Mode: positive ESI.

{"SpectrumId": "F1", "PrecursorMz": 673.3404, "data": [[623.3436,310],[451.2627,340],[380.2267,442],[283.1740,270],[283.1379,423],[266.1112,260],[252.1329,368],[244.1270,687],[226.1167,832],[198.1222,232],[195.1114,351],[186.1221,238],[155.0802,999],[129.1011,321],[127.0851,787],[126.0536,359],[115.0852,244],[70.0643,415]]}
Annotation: Fragments with one fitting formula: 70.0643 C4H8N+. Possible markers: 70.0643 (proline immonium). Retention time: 2.8 min.

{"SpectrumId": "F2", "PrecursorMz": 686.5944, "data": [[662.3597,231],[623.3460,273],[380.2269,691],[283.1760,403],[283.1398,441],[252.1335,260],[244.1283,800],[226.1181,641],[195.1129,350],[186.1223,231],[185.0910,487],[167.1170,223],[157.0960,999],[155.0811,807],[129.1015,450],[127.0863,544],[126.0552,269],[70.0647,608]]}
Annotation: Fragments with one fitting formula: 70.0647 C4H8N+. Possible markers: 70.0647 (proline immonium). Retention time: 2.8 min.

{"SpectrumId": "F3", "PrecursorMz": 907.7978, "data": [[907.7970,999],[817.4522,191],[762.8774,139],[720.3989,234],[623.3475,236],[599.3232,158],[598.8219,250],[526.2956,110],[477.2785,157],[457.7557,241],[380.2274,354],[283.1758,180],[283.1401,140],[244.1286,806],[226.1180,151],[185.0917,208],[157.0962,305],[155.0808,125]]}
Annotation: Unassigned. Retention time: 2.8 min.

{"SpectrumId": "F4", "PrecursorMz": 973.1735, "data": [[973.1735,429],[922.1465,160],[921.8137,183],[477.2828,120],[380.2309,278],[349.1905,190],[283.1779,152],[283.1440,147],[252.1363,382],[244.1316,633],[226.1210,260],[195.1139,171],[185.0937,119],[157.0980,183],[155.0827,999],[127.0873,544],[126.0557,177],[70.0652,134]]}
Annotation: Fragments with one fitting formula: 127.0873 C6H11N2O+, 126.0557 C6H8NO2+, 70.0652 C4H8N+. Retention time: 2.8 min.

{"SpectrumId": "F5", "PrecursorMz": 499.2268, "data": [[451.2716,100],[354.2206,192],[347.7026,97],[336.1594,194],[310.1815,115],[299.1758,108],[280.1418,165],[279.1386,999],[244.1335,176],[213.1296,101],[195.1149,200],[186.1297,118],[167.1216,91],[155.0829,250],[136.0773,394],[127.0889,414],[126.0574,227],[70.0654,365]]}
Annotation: Fragments with one fitting formula: 70.0654 C4H8N+. Possible markers: 70.0654 (proline immonium). Retention time: 2.9 min.

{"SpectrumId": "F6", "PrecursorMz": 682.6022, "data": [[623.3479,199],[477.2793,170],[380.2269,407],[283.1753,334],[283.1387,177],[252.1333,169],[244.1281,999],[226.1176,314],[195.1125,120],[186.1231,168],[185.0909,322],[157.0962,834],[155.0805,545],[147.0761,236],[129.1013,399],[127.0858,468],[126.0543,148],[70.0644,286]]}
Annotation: Fragments with one fitting formula: 147.0761 C5H11N2O3+, 70.0644 C4H8N+. Possible markers: 70.0644 (proline immonium). Retention time: 2.7 min.

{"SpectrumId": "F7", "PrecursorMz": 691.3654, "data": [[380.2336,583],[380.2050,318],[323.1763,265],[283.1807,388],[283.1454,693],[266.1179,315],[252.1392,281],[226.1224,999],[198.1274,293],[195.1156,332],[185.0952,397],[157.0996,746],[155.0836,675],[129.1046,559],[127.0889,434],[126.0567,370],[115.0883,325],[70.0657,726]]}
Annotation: Fragments with one fitting formula: 70.0657 C4H8N+. Possible markers: 70.0657 (proline immonium). Retention time: 2.9 min.

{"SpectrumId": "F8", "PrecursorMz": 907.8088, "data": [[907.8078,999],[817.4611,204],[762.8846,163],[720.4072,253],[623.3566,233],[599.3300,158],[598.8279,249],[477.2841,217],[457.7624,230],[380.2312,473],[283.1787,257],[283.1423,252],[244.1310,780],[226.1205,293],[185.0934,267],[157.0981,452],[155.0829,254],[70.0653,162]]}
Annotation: Fragments with one fitting formula: 70.0653 C4H8N+. Possible markers: 70.0653 (proline immonium). Retention time: 2.8 min.

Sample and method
Source: Homo sapiens
Instrument: maXis
Preparation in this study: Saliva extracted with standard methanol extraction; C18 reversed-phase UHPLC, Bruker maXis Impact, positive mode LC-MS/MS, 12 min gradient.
Material: saliva
Extract: methanol
Time: time point 5
Title: SEED - Saliva Metabolomics
